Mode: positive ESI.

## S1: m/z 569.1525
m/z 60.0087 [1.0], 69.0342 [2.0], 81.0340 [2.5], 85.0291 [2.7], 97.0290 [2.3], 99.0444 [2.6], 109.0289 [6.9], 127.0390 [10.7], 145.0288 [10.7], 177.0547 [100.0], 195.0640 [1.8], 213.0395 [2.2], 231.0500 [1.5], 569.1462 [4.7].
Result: By mass alone: 127.0390 C6H7O3+, 109.0289 C6H5O2+. Formula: undetermined. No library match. Eluted at 6.0 min.

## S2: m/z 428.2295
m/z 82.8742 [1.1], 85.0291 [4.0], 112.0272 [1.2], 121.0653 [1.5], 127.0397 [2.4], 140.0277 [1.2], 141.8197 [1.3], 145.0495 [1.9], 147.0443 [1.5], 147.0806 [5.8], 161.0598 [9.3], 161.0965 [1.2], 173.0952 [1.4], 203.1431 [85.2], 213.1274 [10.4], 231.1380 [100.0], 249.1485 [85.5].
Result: Ion C21H34NO8+, likely [M+NH4]+ of C21H30O8; structure open. Eluted at 6.1 min.
Assigned peaks: m/z 249.1485 C15H21O3+; m/z 231.1380 C15H19O2+; m/z 213.1274 C15H17O+; m/z 203.1431 C14H19O+; m/z 161.0598 C10H9O2+; m/z 147.0806 C10H11O+

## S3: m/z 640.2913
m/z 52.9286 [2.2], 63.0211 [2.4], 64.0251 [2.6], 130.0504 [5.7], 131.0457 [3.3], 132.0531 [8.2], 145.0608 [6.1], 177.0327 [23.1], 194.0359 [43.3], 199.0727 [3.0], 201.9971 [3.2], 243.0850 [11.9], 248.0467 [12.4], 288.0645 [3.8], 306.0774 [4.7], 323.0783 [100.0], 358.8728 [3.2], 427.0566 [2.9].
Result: By mass alone: 145.0608 C5H9N2O3+, 130.0504 C5H8NO3+. Formula: undetermined. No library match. Eluted at 6.2 min.

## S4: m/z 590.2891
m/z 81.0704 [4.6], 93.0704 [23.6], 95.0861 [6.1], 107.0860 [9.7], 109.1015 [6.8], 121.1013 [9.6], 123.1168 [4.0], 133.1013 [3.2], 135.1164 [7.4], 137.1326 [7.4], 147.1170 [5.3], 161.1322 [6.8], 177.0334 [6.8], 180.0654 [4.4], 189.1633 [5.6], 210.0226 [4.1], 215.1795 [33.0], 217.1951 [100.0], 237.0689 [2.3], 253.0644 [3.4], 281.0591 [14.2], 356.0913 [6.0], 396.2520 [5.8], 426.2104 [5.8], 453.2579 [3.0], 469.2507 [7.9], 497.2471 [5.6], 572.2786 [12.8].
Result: Ion formula probably C30H44N3O7S+. Eluted at 7.0 min.
Assigned peaks: m/z 572.2786 C30H42N3O6S+ (H2O lost); m/z 497.2471 C28H37N2O4S+ (C2H7NO3 lost); m/z 469.2507 C27H37N2O3S+; m/z 426.2104 C25H32NO3S+; m/z 356.0913 C14H18N3O6S+; m/z 217.1951 C16H25+; m/z 215.1795 C16H23+; m/z 210.0226 C9H8NO3S+; m/z 189.1633 C14H21+; m/z 180.0654 C9H10NO3+; m/z 161.1322 C12H17+; m/z 147.1170 C11H15+; m/z 137.1326 C10H17+; m/z 135.1164 C10H15+; m/z 123.1168 C9H15+; m/z 121.1013 C9H13+; m/z 109.1015 C8H13+; m/z 107.0860 C8H11+; m/z 95.0861 C7H11+; m/z 93.0704 C7H9+; m/z 81.0704 C6H9+

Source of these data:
Organism: Elettaria cardamomum
Instrument: Orbitrap Fusion
Study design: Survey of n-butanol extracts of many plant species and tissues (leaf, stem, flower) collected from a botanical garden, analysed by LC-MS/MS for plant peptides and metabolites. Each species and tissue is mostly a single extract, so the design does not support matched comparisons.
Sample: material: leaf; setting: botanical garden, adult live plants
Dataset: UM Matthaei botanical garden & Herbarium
Tags: Plant peptides
